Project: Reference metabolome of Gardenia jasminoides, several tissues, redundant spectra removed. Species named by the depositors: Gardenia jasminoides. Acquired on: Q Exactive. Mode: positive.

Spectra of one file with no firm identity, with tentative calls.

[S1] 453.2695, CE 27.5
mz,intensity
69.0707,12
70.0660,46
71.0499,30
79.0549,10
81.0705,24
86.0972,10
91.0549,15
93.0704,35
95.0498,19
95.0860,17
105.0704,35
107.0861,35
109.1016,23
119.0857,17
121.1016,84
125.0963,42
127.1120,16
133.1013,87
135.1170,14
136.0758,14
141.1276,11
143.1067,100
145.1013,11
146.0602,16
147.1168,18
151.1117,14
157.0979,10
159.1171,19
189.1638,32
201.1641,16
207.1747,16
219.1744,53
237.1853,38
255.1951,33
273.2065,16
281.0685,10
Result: Mass differences fit C6H12O6 to 273.2065. Fragments with one fitting formula: 159.1171 C12H15+, 157.0979 C7H13N2O2+, 151.1117 C10H15O+, 147.1168 C11H15+, 145.1013 C11H13+, 143.1067 C8H15O2+, 141.1276 C9H17O+, 136.0758 C8H10NO+, 135.1170 C10H15+, 133.1013 C10H13+, 127.1120 C8H15O+, 125.0963 C8H13O+, 121.1016 C9H13+, 119.0857 C9H11+, 109.1016 C8H13+, 107.0861 C8H11+, 105.0704 C8H9+, 95.0860 C7H11+, 95.0498 C6H7O+, 93.0704 C7H9+, 91.0549 C7H7+, 81.0705 C6H9+. Formula: undetermined. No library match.

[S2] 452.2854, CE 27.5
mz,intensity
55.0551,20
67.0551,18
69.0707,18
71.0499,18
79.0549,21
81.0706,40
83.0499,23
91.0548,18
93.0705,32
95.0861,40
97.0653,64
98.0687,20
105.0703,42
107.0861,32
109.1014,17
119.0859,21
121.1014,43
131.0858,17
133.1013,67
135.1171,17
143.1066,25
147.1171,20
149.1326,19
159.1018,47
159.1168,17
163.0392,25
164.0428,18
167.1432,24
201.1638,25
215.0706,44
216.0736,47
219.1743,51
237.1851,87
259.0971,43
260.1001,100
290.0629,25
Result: Ion formula probably C21H42NO9+. (p = 0.82).
Fragment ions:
  m/z 55.0551 C4H7+
  m/z 67.0551 C5H7+
  m/z 69.0707 C5H9+
  m/z 71.0499 C4H7O+
  m/z 79.0549 C6H7+
  m/z 81.0706 C6H9+
  m/z 83.0499 C5H7O+
  m/z 91.0548 C7H7+
  m/z 93.0705 C7H9+
  m/z 95.0861 C7H11+
  m/z 97.0653 C6H9O+
  m/z 105.0703 C8H9+
  m/z 107.0861 C8H11+
  m/z 109.1014 C8H13+
  m/z 119.0859 C9H11+
  m/z 121.1014 C9H13+
  m/z 131.0858 C10H11+
  m/z 133.1013 C10H13+
  m/z 135.1171 C10H15+
  m/z 143.1066 C8H15O2+
  m/z 147.1171 C11H15+
  m/z 149.1326 C11H17+
  m/z 159.1018 C8H15O3+
  m/z 159.1168 C12H15+
  m/z 163.0392 C9H7O3+
  m/z 167.1432 C11H19O+
  m/z 201.1638 C15H21+
  m/z 215.0706 C13H11O3+
  m/z 219.1743 C15H23O+
  m/z 237.1851 C15H25O2+

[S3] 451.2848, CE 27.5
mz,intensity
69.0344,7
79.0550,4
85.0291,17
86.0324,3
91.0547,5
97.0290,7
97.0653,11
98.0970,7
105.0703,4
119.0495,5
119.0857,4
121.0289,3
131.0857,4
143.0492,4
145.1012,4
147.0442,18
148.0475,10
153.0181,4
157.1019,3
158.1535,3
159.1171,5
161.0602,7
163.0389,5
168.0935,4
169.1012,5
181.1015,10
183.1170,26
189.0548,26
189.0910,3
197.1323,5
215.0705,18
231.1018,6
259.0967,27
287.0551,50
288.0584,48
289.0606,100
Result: Fragments with one fitting formula: 98.0970 C6H12N+, 97.0653 C6H9O+, 97.0290 C5H5O2+. Formula: undetermined. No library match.

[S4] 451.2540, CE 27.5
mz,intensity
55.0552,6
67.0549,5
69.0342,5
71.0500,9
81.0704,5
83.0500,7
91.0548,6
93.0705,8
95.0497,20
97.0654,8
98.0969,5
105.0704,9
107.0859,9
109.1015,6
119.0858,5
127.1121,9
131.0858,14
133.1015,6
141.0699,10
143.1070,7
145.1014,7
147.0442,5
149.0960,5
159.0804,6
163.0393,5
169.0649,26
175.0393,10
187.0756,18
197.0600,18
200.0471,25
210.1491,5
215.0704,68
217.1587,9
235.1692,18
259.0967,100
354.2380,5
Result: Fragments with one fitting formula: 159.0804 C11H11O+, 145.1014 C11H13+, 143.1070 C8H15O2+, 141.0699 C11H9+, 133.1015 C10H13+, 131.0858 C10H11+, 127.1121 C8H15O+, 119.0858 C9H11+, 109.1015 C8H13+, 107.0859 C8H11+, 105.0704 C8H9+, 98.0969 C6H12N+, 97.0654 C6H9O+, 95.0497 C6H7O+, 93.0705 C7H9+, 91.0548 C7H7+, 81.0704 C6H9+. Formula: undetermined. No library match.

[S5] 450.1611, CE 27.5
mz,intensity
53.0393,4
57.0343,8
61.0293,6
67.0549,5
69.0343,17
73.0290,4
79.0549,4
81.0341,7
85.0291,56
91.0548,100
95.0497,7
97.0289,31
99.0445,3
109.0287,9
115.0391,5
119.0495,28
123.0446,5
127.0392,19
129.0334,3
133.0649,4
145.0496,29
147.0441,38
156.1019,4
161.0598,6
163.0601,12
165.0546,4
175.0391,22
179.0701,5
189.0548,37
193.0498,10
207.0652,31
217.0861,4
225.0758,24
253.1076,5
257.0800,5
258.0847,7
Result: [M+NH4]+ of C18H24O12; probably Asperulosidic acid, CC(=O)OCC1=CC(O)C2C(C(=O)O)=COC(OC3OC(CO)C(O)C(O)C3O)C12 or a near isomer. Class: Prenol lipids. (p = 0.71).
Fragment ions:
  m/z 57.0343 C3H5O+
  m/z 61.0293 C2H5O2+
  m/z 67.0549 C5H7+
  m/z 69.0343 C4H5O+
  m/z 81.0341 C5H5O+
  m/z 85.0291 C4H5O2+
  m/z 91.0548 C7H7+
  m/z 95.0497 C6H7O+
  m/z 97.0289 C5H5O2+
  m/z 109.0287 C6H5O2+
  m/z 115.0391 C5H7O3+
  m/z 119.0495 C8H7O+
  m/z 123.0446 C7H7O2+
  m/z 127.0392 C6H7O3+
  m/z 133.0649 C9H9O+
  m/z 145.0496 C6H9O4+
  m/z 147.0441 C9H7O2+
  m/z 156.1019 C8H14NO2+
  m/z 161.0598 C10H9O2+
  m/z 163.0601 C6H11O5+
  m/z 175.0391 C10H7O3+
  m/z 179.0701 C10H11O3+
  m/z 189.0548 C11H9O3+
  m/z 193.0498 C10H9O4+
  m/z 207.0652 C11H11O4+
  m/z 217.0861 C13H13O3+
  m/z 225.0758 C11H13O5+
  m/z 253.1076 C13H17O5+
Candidates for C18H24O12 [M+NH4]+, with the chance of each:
  Asperulosidic acid, CC(=O)OCC1=CC(O)C2C(C(=O)O)=COC(OC3OC(CO)C(O)C(O)C3O)C12, p=16%
  6-O-Acetylscandoside, CC(=O)OC1C=C(CO)C2C(OC3OC(CO)C(O)C(O)C3O)OC=C(C(=O)O)C12, p=3%
  COC(=O)C1=COC(OC2OC(COC=O)C(O)C(O)C2O)C2C1C=CC2(O)CO (in silico), p=3%
  COC(=O)C1=COC(OC2OC(COC=O)C(O)C(O)C2O)C2C(CO)=CC(O)C12 (in silico), p=3%
  not listed, p=75%

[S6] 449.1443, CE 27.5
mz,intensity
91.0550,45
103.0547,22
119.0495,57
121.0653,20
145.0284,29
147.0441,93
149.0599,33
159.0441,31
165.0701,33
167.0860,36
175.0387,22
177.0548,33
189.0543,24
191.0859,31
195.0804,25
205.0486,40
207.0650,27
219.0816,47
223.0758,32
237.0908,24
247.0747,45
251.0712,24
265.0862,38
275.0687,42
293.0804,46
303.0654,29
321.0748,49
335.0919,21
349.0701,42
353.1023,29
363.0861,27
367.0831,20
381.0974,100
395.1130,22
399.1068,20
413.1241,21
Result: Ion formula probably C22H25O10+. (p = 0.83).
Fragment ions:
  m/z 91.0550 C7H7+
  m/z 103.0547 C8H7+
  m/z 119.0495 C8H7O+
  m/z 121.0653 C8H9O+
  m/z 145.0284 C9H5O2+
  m/z 147.0441 C9H7O2+
  m/z 149.0599 C9H9O2+
  m/z 159.0441 C10H7O2+
  m/z 165.0701 C13H9+
  m/z 167.0860 C13H11+
  m/z 175.0387 C10H7O3+
  m/z 177.0548 C10H9O3+
  m/z 189.0543 C11H9O3+
  m/z 191.0859 C15H11+
  m/z 195.0804 C14H11O+
  m/z 207.0650 C11H11O4+
  m/z 219.0816 C16H11O+
  m/z 223.0758 C15H11O2+
  m/z 237.0908 C16H13O2+
  m/z 251.0712 C16H11O3+
  m/z 265.0862 C17H13O3+
  m/z 303.0654 C19H11O4+
  m/z 335.0919 C20H15O5+
  m/z 353.1023 C20H17O6+ (C2H8O4 lost)
  m/z 363.0861 C21H15O6+ (CH10O4 lost)
  m/z 367.0831 C20H15O7+ (C2H10O3 lost)
  m/z 381.0974 C21H17O7+ (CH8O3 lost)
  m/z 395.1130 C22H19O7+ (3 H2O lost)
  m/z 413.1241 C22H21O8+ (2 H2O lost)

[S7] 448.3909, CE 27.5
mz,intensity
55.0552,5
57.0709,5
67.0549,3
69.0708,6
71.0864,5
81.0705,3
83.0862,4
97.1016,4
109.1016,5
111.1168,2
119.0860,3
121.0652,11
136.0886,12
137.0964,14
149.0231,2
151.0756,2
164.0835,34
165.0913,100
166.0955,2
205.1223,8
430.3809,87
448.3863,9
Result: Mass differences fit H2O to 430.3809. Formula candidates: C27H50N3O2+ 0.61. Top candidate: [M+H]+ of C27H49N3O2. Under C27H50N3O2+: main product ions: 430.3809 C27H48N3O+, 205.1223 C13H17O2+, 165.0913 C10H13O2+, 137.0964 C9H13O+, 121.0652 C8H9O+, 109.1016 C8H13+, 97.1016 C7H13+, 83.0862 C6H11+, 71.0864 C5H11+, 69.0708 C5H9+, 57.0709 C4H9+, 55.0552 C4H7+. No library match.

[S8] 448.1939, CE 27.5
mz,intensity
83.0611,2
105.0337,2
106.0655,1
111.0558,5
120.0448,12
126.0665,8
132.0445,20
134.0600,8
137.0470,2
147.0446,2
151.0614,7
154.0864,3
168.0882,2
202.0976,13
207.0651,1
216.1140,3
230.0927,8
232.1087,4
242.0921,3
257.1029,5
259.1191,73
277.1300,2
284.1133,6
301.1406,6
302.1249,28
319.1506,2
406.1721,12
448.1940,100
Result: [M+H]+ of C19H25N7O6; best candidate, uncertain: NC1=NC2NCC(CNc3ccc(C(=O)NC(CCC(=O)O)C(=O)O)cc3)NC2C(=O)N1. (p = 0.57).
Fragment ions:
  m/z 111.0558 C5H7N2O+
  m/z 120.0448 C7H6NO+
  m/z 126.0665 C5H8N3O+
  m/z 132.0445 C8H6NO+
  m/z 134.0600 C8H8NO+
  m/z 154.0864 C8H12NO2+
  m/z 202.0976 C11H12N3O+
  m/z 230.0927 C12H12N3O2+
  m/z 232.1087 C12H14N3O2+
  m/z 284.1133 C13H18NO6+
  m/z 302.1249 C14H16N5O3+
  m/z 406.1721 C18H24N5O6+ (CH2N2 lost)
  m/z 448.1940 C19H26N7O6+ precursor
Candidates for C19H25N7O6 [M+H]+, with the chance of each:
  NC1=NC2NCC(CNc3ccc(C(=O)NC(CCC(=O)O)C(=O)O)cc3)NC2C(=O)N1, p=57%
  not listed, p=43%

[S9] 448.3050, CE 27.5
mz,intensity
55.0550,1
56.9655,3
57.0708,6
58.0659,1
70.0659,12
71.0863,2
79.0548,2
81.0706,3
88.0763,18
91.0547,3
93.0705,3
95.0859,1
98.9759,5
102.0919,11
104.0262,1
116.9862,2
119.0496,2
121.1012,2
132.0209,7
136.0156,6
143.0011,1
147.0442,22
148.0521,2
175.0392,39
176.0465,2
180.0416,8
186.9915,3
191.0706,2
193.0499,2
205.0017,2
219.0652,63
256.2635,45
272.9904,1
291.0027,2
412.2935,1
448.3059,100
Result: Ion formula probably C26H42NO5+. (p = 0.51).
Fragment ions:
  m/z 57.0708 C4H9+
  m/z 70.0659 C4H8N+
  m/z 81.0706 C6H9+
  m/z 88.0763 C4H10NO+
  m/z 91.0547 C7H7+
  m/z 93.0705 C7H9+
  m/z 102.0919 C5H12NO+
  m/z 147.0442 C9H7O2+
  m/z 175.0392 C10H7O3+
  m/z 180.0416 C9H8O4+•
  m/z 219.0652 C12H11O4+
  m/z 256.2635 C16H34NO+
  m/z 448.3059 C26H42NO5+ precursor

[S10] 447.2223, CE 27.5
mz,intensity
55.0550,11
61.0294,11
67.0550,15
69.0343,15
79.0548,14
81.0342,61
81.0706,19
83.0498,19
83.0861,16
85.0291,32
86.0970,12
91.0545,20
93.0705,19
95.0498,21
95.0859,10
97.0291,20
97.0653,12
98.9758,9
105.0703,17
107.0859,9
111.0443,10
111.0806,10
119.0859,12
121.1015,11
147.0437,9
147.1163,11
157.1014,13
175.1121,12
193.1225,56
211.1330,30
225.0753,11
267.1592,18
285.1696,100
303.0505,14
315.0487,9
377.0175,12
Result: Mass differences fit C6H10O5 to 285.1696, C6H12O6 to 267.1592. Fragments with one fitting formula: 157.1014 C12H13+, 121.1015 C9H13+, 119.0859 C9H11+, 111.0806 C7H11O+, 111.0443 C6H7O2+, 107.0859 C8H11+, 105.0703 C8H9+, 97.0653 C6H9O+, 97.0291 C5H5O2+, 95.0859 C7H11+, 95.0498 C6H7O+, 93.0705 C7H9+, 91.0545 C7H7+, 86.0970 C5H12N+, 83.0861 C6H11+, 81.0706 C6H9+, 79.0548 C6H7+. Formula: undetermined. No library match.

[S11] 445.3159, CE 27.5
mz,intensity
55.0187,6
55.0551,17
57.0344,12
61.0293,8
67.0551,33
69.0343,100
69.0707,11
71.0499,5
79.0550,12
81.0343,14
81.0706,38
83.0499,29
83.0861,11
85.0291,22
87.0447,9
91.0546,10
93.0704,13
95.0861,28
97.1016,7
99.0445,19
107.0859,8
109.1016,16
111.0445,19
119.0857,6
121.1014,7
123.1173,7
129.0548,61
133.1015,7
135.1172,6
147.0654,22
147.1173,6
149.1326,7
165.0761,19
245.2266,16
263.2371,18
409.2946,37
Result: A weak lead: FA 18:2 ester of mannitol, C24H44O7, [M+H]+. (p = 0.51).
Fragment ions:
  m/z 55.0187 C3H3O+
  m/z 55.0551 C4H7+
  m/z 57.0344 C3H5O+
  m/z 61.0293 C2H5O2+
  m/z 67.0551 C5H7+
  m/z 69.0343 C4H5O+
  m/z 69.0707 C5H9+
  m/z 71.0499 C4H7O+
  m/z 79.0550 C6H7+
  m/z 81.0343 C5H5O+
  m/z 81.0706 C6H9+
  m/z 83.0499 C5H7O+
  m/z 83.0861 C6H11+
  m/z 85.0291 C4H5O2+
  m/z 87.0447 C4H7O2+
  m/z 91.0546 C7H7+
  m/z 93.0704 C7H9+
  m/z 95.0861 C7H11+
  m/z 97.1016 C7H13+
  m/z 99.0445 C5H7O2+
  m/z 107.0859 C8H11+
  m/z 109.1016 C8H13+
  m/z 111.0445 C6H7O2+
  m/z 119.0857 C9H11+
  m/z 121.1014 C9H13+
  m/z 123.1173 C9H15+
  m/z 129.0548 C6H9O3+
  m/z 133.1015 C10H13+
  m/z 135.1172 C10H15+
  m/z 147.0654 C6H11O4+
  m/z 147.1173 C11H15+
  m/z 149.1326 C11H17+
  m/z 165.0761 C6H13O5+
  m/z 263.2371 C18H31O+
  m/z 409.2946 C24H41O5+ (2 H2O lost)

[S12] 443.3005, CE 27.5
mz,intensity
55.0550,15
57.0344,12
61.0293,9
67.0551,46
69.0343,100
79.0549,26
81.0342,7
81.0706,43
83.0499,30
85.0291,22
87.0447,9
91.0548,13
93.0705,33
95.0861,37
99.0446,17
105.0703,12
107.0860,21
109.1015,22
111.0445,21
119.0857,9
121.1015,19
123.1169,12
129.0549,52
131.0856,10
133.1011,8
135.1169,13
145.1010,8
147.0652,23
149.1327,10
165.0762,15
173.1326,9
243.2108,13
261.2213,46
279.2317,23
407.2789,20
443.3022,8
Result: A weak lead: FA 18:3 ester of mannitol, C24H42O7, [M+H]+. (p = 0.62).
Fragment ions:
  m/z 55.0550 C4H7+
  m/z 57.0344 C3H5O+
  m/z 61.0293 C2H5O2+
  m/z 67.0551 C5H7+
  m/z 69.0343 C4H5O+
  m/z 79.0549 C6H7+
  m/z 81.0342 C5H5O+
  m/z 81.0706 C6H9+
  m/z 83.0499 C5H7O+
  m/z 85.0291 C4H5O2+
  m/z 87.0447 C4H7O2+
  m/z 91.0548 C7H7+
  m/z 93.0705 C7H9+
  m/z 95.0861 C7H11+
  m/z 99.0446 C5H7O2+
  m/z 105.0703 C8H9+
  m/z 107.0860 C8H11+
  m/z 109.1015 C8H13+
  m/z 111.0445 C6H7O2+
  m/z 119.0857 C9H11+
  m/z 121.1015 C9H13+
  m/z 123.1169 C9H15+
  m/z 129.0549 C6H9O3+
  m/z 131.0856 C10H11+
  m/z 133.1011 C10H13+
  m/z 135.1169 C10H15+
  m/z 145.1010 C11H13+
  m/z 147.0652 C6H11O4+
  m/z 149.1327 C11H17+
  m/z 165.0762 C6H13O5+
  m/z 173.1326 C13H17+
  m/z 243.2108 C18H27+
  m/z 261.2213 C18H29O+
  m/z 279.2317 C18H31O2+
  m/z 407.2789 C24H39O5+ (2 H2O lost)
  m/z 443.3022 C24H43O7+ precursor

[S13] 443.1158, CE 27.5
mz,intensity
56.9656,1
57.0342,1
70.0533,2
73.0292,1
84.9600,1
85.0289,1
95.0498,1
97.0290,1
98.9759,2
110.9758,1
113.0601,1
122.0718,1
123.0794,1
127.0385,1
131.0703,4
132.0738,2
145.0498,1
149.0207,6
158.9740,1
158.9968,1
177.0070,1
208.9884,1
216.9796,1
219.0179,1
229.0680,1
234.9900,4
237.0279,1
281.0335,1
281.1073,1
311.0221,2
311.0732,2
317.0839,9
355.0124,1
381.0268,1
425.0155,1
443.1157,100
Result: The ion is C17H24NaO12+.

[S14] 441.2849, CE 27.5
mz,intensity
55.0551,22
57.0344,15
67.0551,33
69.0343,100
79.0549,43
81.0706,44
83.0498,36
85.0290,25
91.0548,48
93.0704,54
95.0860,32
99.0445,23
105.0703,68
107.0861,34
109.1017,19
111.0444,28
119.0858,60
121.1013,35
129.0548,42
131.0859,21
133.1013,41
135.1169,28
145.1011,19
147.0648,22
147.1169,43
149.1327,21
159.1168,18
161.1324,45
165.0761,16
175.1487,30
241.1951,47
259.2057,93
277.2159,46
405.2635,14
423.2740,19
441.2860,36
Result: A weak lead: FA 18:4 ester of mannitol, C24H40O7, [M+H]+. (p = 0.64).
Fragment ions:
  m/z 55.0551 C4H7+
  m/z 57.0344 C3H5O+
  m/z 67.0551 C5H7+
  m/z 69.0343 C4H5O+
  m/z 79.0549 C6H7+
  m/z 81.0706 C6H9+
  m/z 83.0498 C5H7O+
  m/z 85.0290 C4H5O2+
  m/z 91.0548 C7H7+
  m/z 93.0704 C7H9+
  m/z 95.0860 C7H11+
  m/z 99.0445 C5H7O2+
  m/z 105.0703 C8H9+
  m/z 107.0861 C8H11+
  m/z 109.1017 C8H13+
  m/z 111.0444 C6H7O2+
  m/z 119.0858 C9H11+
  m/z 121.1013 C9H13+
  m/z 129.0548 C6H9O3+
  m/z 131.0859 C10H11+
  m/z 133.1013 C10H13+
  m/z 135.1169 C10H15+
  m/z 145.1011 C11H13+
  m/z 147.0648 C6H11O4+
  m/z 147.1169 C11H15+
  m/z 149.1327 C11H17+
  m/z 159.1168 C12H15+
  m/z 161.1324 C12H17+
  m/z 165.0761 C6H13O5+
  m/z 175.1487 C13H19+
  m/z 241.1951 C18H25+
  m/z 259.2057 C18H27O+
  m/z 277.2159 C18H29O2+
  m/z 405.2635 C24H37O5+ (2 H2O lost)
  m/z 423.2740 C24H39O6+ (H2O lost)
  m/z 441.2860 C24H41O7+ precursor

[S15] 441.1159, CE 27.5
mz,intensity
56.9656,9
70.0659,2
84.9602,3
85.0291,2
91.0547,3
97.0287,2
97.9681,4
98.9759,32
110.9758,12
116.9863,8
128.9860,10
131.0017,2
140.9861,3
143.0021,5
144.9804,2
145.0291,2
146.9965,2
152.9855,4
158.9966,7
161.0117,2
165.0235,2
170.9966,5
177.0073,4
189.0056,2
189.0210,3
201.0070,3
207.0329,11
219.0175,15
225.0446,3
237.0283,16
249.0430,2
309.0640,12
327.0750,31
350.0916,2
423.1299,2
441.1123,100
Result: Fragments with one fitting formula: 97.0287 C5H5O2+, 91.0547 C7H7+, 85.0291 C4H5O2+. Formula: undetermined. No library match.
